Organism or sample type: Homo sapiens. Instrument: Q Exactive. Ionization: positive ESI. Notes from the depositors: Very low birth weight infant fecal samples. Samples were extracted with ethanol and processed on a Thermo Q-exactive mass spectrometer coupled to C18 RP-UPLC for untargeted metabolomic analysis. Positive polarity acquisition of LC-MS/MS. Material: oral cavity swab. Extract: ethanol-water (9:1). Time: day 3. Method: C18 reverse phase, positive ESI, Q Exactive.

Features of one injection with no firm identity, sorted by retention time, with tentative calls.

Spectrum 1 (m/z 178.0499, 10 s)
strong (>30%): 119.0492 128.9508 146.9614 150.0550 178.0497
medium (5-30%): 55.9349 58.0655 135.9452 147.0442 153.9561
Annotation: Tentative composition C9H8NO3+.

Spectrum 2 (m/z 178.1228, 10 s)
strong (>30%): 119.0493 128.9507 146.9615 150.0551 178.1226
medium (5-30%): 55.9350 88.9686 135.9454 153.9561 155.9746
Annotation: Likely formula C11H15NO ([M+H]+, ion C11H16NO+). Some main peaks are unassigned, so the spectrum may be mixed.

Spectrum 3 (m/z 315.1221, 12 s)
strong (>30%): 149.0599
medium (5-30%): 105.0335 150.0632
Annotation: [M+H]+ of C18H18O5, probably Diethylene glycol dibenzoate, O=C(OCCOCCOC(=O)c1ccccc1)c1ccccc1.
Structure candidates for C18H18O5 [M+H]+, most likely first: 0.84 Diethylene glycol dibenzoate, O=C(OCCOCCOC(=O)c1ccccc1)c1ccccc1; 0.16 not listed
Peak formulas, by exact mass: 105.0335: C7H5O+ benzoyl; 149.0599: C9H9O2+ (piece *CCOC(=O)c1ccccc1)

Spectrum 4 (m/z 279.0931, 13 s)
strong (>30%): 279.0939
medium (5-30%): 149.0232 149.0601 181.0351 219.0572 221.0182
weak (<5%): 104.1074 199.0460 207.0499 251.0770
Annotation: Formula: undetermined. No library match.

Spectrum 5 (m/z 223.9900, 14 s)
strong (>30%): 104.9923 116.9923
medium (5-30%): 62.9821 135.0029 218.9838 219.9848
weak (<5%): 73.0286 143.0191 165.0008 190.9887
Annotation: Likely inorganic or metal-containing ion. This scan alone may not settle the call.

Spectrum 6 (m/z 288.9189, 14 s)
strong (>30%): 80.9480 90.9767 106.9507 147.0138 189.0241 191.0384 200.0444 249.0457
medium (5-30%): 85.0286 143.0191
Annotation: Likely inorganic or metal-containing ion. This scan alone may not settle the call.

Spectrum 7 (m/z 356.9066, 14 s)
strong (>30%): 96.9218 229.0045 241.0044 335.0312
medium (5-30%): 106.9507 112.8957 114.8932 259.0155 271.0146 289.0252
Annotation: Likely inorganic or metal-containing ion. This scan alone may not settle the call.

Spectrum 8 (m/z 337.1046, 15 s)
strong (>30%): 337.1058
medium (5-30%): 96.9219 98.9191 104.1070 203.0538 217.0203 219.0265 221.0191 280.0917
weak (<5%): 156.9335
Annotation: Tentative composition C18H18NaO5+.

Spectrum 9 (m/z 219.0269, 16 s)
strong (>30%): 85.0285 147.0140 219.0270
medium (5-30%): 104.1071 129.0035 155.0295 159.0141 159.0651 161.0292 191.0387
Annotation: Tentative composition C6H12KO6+.

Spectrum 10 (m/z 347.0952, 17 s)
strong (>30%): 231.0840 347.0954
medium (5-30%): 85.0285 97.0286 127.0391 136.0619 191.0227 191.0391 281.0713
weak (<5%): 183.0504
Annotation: Tentative composition C12H20NaO10+. This scan alone may not settle the call.
Peak formulas, by exact mass: 85.0285: C4H5O2+; 97.0286: C5H5O2+; 127.0391: C6H7O3+; 183.0504: C5H11O7+ (loss of C7H9NaO3); 231.0840: C8H16NaO6+ (loss of C4H4O4); 347.0954: precursor

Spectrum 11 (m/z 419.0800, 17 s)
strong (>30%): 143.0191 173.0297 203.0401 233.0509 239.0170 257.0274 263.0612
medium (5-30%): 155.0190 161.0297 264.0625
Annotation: Precursor loses C6H10O5 to 257.0274, C6H12O6 to 239.0170. Formula: undetermined. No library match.

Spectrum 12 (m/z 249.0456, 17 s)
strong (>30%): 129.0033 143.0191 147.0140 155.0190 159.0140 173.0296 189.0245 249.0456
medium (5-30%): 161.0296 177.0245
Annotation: Precursor loses C2H4O2 to 189.0245. Formula: undetermined. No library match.

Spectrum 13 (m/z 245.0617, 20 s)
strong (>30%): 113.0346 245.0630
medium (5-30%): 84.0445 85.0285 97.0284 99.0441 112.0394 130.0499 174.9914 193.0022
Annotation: Tentative composition C8H14NaO7+. This scan alone may not settle the call. Some main peaks are unassigned, so the spectrum may be mixed.

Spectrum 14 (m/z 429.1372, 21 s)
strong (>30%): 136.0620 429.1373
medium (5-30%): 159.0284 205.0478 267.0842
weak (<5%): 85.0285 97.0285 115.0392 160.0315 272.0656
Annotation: Ion formula C17H26NaO11+; adduct and structure open.
Peak formulas, by exact mass: 85.0285: C4H5O2+; 97.0285: C5H5O2+; 115.0392: C5H7O3+; 159.0284: C6H7O5+; 205.0478: C9H10NaO4+; 267.0842: C11H16NaO6+ (loss of C6H10O5); 429.1373: precursor

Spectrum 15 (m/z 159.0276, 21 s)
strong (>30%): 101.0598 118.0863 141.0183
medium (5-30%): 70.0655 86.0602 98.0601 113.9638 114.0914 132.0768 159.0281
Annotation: Precursor loses H2O to 141.0183. Formula: undetermined. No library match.

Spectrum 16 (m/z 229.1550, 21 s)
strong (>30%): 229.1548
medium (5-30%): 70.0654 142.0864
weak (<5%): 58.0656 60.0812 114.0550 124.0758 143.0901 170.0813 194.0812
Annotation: [M]+ of C11H21N2O3, probably Tmap, CC(C(=O)N1CCCC1C(=O)[O-])[N+](C)(C)C. Class: Carboxylic acids and derivatives.
Structure candidates for C11H20N2O3 [M]+, most likely first: 0.70 Tmap, CC(C(=O)N1CCCC1C(=O)[O-])[N+](C)(C)C; 0.30 not listed
Peak formulas, by exact mass: 58.0656: C3H8N+ (loss of C8H13NO3); 60.0812: C3H10N+ protonated trimethylamine; 70.0654: C4H8N+ pyrrolinium (proline/pyrrolidine immonium); 114.0550: C5H8NO2+ (loss of C6H13NO); 124.0758: C7H10NO+ (loss of C4H11NO2); 142.0864: C7H12NO2+ (loss of C4H9NO); 170.0813: C8H12NO3+ (loss of C3H9N); 229.1548: precursor

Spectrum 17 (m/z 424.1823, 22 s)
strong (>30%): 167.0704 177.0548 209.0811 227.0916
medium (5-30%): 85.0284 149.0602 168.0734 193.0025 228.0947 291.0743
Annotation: [M+NH4]+ of C17H26O11; a weak lead is COc1cc(C(O)C(CO)OC2OC(CO)C(O)C(O)C2O)cc(OC)c1O or something close to it.
Structure candidates for C17H26O11 [M+NH4]+, most likely first: 0.15 COc1cc(C(O)C(O)CO)cc(OC)c1OC1OC(CO)C(O)C(O)C1O; 0.13 COc1cc(C(O)C(CO)OC2OC(CO)C(O)C(O)C2O)cc(OC)c1O; 0.12 COc1cc(C(OC2OC(CO)C(O)C(O)C2O)C(O)CO)cc(OC)c1O; 0.03 COc1cc(C(O)C(O)COC2OC(CO)C(O)C(O)C2O)cc(OC)c1O; 0.57 not listed
Peak formulas, by exact mass: 85.0284: C4H5O2+; 149.0602: C9H9O2+; 167.0704: C9H11O3+; 177.0548: C10H9O3+; 209.0811: C11H13O4+; 227.0916: C11H15O5+ (loss of C6H15NO6); 291.0743: C14H13NO6+•

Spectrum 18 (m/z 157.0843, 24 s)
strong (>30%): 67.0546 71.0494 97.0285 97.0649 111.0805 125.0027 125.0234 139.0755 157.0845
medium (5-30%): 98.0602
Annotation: By mass alone: 111.0805 C7H11O+, 98.0602 C5H8NO+, 97.0649 C6H9O+, 97.0285 C5H5O2+, 71.0494 C4H7O+, 67.0546 C5H7+. Formula: undetermined. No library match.

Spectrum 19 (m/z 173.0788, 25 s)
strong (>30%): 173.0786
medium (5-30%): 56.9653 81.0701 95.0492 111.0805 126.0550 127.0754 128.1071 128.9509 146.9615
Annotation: Tentative composition C6H14NaO4+. This scan alone may not settle the call.

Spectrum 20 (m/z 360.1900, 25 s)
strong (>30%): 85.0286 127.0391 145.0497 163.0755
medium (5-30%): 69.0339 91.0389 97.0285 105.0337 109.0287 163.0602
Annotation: By mass alone: 127.0391 C6H7O3+, 109.0287 C6H5O2+, 97.0285 C5H5O2+, 91.0389 C3H7O3+, 85.0286 C4H5O2+, 69.0339 C4H5O+. Formula: undetermined. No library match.

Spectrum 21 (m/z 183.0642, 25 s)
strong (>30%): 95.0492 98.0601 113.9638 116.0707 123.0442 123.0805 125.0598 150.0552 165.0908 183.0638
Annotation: Precursor loses C2H4O2 to 123.0442. By mass alone: 123.0442 C7H7O2+, 95.0492 C6H7O+. Formula: undetermined. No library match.

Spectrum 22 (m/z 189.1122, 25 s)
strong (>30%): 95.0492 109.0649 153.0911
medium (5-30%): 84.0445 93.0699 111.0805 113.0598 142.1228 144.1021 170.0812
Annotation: Likely formula C9H16O4 ([M+H]+, ion C9H17O4+).
Peak formulas, by exact mass: 93.0699: C7H9+ (loss of C2H8O4); 95.0492: C6H7O+ (loss of C3H10O3); 109.0649: C7H9O+ (loss of C2H8O3); 111.0805: C7H11O+ (loss of C2H6O3); 113.0598: C6H9O2+ (loss of C3H8O2); 153.0911: C9H13O2+ (loss of 2 H2O)

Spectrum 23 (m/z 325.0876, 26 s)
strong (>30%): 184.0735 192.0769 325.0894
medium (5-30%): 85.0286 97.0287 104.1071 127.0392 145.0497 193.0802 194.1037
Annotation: By mass alone: 127.0392 C6H7O3+, 104.1071 C5H14NO+, 97.0287 C5H5O2+, 85.0286 C4H5O2+. Commonly read as 104.1071 (choline), though other structures fit. Formula: undetermined. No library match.

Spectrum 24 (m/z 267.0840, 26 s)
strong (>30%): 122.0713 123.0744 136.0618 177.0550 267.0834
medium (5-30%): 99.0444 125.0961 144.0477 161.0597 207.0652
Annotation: By mass alone: 122.0713 C6H8N3+, 99.0444 C5H7O2+. Formula: undetermined. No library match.

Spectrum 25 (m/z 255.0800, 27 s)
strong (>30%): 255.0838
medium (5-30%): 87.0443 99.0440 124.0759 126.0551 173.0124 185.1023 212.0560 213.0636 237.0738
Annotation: By mass alone: 126.0551 C6H8NO2+, 124.0759 C7H10NO+, 87.0443 C4H7O2+. Formula: undetermined. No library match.

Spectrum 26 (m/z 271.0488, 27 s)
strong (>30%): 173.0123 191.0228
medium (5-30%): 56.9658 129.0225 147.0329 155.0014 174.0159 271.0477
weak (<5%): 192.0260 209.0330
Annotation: Likely metal adduct ion.

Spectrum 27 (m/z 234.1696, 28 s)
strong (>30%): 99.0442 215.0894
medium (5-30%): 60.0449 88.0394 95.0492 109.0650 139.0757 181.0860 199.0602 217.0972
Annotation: Tentative composition C11H24NO4+. This scan alone may not settle the call.
Peak formulas, by exact mass: 60.0449: C2H6NO+ (loss of C9H18O3); 88.0394: C3H6NO2+ (loss of C8H18O2); 95.0492: C6H7O+ (loss of C5H17NO3); 99.0442: C5H7O2+ (loss of C6H17NO2); 109.0650: C7H9O+ (loss of C4H15NO3); 139.0757: C8H11O2+ (loss of C3H13NO2)

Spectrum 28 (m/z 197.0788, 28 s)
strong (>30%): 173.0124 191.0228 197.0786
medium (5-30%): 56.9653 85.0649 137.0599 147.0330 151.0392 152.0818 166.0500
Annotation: Tentative composition C8H14NaO4+. This scan alone may not settle the call.

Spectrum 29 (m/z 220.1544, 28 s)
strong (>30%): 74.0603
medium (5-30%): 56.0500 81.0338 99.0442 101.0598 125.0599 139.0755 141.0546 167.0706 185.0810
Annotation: Tentative composition C10H22NO4+.
Peak formulas, by exact mass: 56.0500: C3H6N+ (loss of C7H16O4); 74.0603: C3H8NO+ (loss of C7H14O3); 81.0338: C5H5O+ (loss of C5H17NO3); 99.0442: C5H7O2+ (loss of C5H15NO2); 101.0598: C5H9O2+ (loss of C5H13NO2); 125.0599: C7H9O2+ (loss of C3H13NO2); 139.0755: C8H11O2+ (loss of C2H11NO2)

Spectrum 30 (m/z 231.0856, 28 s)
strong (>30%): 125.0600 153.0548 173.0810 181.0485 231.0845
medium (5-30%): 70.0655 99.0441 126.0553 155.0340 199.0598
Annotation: Precursor loses CH4O to 199.0598, C5H8O4 to 99.0441. By mass alone: 153.0548 C8H9O3+, 126.0553 C6H8NO2+, 125.0600 C7H9O2+, 99.0441 C5H7O2+, 70.0655 C4H8N+. Commonly read as 70.0655 (proline immonium), though other structures fit. Formula: undetermined. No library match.

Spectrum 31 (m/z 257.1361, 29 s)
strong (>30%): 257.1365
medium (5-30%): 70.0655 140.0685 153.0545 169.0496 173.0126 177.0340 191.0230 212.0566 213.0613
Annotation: By mass alone: 70.0655 C4H8N+. Commonly read as 70.0655 (proline immonium), though other structures fit. Formula: undetermined. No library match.

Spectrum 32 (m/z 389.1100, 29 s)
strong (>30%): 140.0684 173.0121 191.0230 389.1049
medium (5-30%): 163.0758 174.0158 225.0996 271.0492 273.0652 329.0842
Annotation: Formula: undetermined. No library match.

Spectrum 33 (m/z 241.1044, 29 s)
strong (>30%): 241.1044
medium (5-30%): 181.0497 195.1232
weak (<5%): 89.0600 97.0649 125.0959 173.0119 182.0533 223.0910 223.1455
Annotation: Tentative composition C10H18NaO5+. This ion alone may not settle the call.

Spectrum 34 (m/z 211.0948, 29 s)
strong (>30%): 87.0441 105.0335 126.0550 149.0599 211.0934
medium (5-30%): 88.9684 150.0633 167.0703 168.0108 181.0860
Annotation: Likely formula C11H14O4 ([M+H]+, ion C11H15O4+).
Structure candidates for C11H14O4 [M+H]+, most likely first: 0.48 2-(2-Hydroxyethoxy)ethyl benzoate, O=C(OCCOCCO)c1ccccc1; 0.52 not listed
Peak formulas, by exact mass: 87.0441: C4H7O2+ (loss of C7H8O2); 105.0335: C7H5O+ (loss of C4H10O3); 149.0599: C9H9O2+ (loss of C2H6O2); 167.0703: C9H11O3+ (loss of C2H4O); 181.0860: C10H13O3+ (loss of CH2O)
